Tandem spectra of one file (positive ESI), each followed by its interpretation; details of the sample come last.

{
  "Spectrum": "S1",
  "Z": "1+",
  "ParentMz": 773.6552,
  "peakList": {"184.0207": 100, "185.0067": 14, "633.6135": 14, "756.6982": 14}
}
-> Ion formula probably C44H90N2O6P+. Some main peaks are unassigned, so the spectrum may be mixed. Retention 23.1 min.

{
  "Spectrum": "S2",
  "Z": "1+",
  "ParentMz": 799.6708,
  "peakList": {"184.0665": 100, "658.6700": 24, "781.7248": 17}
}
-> Ion formula C46H92N2O6P+; adduct and structure open. A better scan would help confirm this. Retention 23.1 min.

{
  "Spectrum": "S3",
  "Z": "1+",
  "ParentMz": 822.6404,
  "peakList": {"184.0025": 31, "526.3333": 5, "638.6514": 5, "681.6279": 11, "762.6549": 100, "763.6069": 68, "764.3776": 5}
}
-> Tentatively the lipid PC O-40:5 (C48H88NO7P, [M+H]+). A better scan would help confirm this. Retention 23.2 min.
Fragment ions: 526.3333 C28H49NO6P+

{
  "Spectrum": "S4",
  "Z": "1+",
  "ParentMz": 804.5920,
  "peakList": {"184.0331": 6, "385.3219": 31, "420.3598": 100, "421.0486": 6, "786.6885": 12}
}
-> Ion formula C47H83NO7P+; adduct and structure open. Likely class: Glycerophospholipids. A better scan would help confirm this. Retention 23.2 min.
Fragment ions: 420.3598 C23H51NO3P+

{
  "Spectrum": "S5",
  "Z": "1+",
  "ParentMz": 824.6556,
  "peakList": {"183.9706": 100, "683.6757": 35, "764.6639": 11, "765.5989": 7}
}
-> Ion formula probably C48H91NO7P+. A better scan would help confirm this. Some main peaks are unassigned, so the spectrum may be mixed. Retention 23.3 min.

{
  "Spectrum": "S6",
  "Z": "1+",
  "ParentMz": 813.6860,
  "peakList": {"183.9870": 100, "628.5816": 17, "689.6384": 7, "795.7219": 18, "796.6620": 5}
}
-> Ion formula probably C47H94N2O6P+. A better scan would help confirm this. Retention 23.3 min.

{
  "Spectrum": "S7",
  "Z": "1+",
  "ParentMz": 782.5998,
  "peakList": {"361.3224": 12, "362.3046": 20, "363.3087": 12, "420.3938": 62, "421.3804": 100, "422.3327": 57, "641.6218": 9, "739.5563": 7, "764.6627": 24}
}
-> Ion formula probably C45H83NO7P+. What was isolated is the M+2 isotope of that ion. Retention 23.4 min.

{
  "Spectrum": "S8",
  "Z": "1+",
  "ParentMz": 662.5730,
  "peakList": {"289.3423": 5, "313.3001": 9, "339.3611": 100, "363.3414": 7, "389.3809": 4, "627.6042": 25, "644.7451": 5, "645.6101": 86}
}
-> Ion formula C41H76NO5+; adduct and structure open. A better scan would help confirm this. Some main peaks are unassigned, so the spectrum may be mixed. Retention 23.4 min.

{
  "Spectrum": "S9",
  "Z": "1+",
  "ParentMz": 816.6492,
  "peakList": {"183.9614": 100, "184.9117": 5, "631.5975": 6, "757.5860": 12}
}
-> Ion formula probably C46H91NO8P+. Some main peaks are unassigned, so the spectrum may be mixed. Retention 23.4 min.

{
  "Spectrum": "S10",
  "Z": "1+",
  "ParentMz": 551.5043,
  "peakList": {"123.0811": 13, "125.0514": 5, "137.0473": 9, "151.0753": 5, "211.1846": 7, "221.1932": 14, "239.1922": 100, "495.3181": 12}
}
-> Ion formula C35H67O4+; adduct and structure open. A better scan would help confirm this. Retention 23.5 min.

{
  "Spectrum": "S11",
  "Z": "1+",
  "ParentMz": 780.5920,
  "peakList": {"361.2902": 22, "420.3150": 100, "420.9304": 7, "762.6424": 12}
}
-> Ion formula probably C45H83NO7P+. Retention 23.5 min.
Fragment ions: 361.2902 C27H37+

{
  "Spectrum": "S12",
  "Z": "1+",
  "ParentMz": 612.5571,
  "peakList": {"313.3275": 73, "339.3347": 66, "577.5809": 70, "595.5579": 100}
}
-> Ion formula probably C37H74NO5+. A better scan would help confirm this. Retention 23.6 min.

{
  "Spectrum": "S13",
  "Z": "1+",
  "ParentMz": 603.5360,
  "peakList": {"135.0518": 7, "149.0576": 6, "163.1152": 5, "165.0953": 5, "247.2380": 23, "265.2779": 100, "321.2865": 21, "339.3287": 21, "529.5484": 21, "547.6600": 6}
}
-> Ion formula probably C39H71O4+. Some main peaks are unassigned, so the spectrum may be mixed. Retention 23.6 min.

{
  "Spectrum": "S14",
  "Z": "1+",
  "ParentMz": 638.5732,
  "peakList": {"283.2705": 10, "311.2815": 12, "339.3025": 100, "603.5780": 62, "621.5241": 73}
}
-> Ion formula probably C39H76NO5+. Some main peaks are unassigned, so the spectrum may be mixed. Retention 23.6 min.

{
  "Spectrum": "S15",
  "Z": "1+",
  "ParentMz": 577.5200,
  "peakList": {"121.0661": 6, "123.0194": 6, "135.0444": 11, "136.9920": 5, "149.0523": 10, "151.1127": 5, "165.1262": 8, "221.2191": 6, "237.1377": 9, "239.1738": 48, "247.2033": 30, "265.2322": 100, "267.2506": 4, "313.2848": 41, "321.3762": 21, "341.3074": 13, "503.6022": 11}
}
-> Ion formula C37H69O4+; adduct and structure open. A better scan would help confirm this. Some main peaks are unassigned, so the spectrum may be mixed. Retention 23.7 min.

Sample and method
Organism: Homo sapiens
Mass spectrometer: LTQ Orbitrap Velos
Study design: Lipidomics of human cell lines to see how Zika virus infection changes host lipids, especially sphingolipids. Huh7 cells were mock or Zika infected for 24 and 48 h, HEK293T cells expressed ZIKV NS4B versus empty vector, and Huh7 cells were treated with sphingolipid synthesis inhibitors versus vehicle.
Strain: Huh7 cell line
Method: positive ion mode lipidomics, LC-MS/MS
Time: 72 h
Material: cultured cells (lipid extract)
Dose: 5 uM
Study: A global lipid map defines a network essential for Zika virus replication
Tags: lipidomics, Zika virus
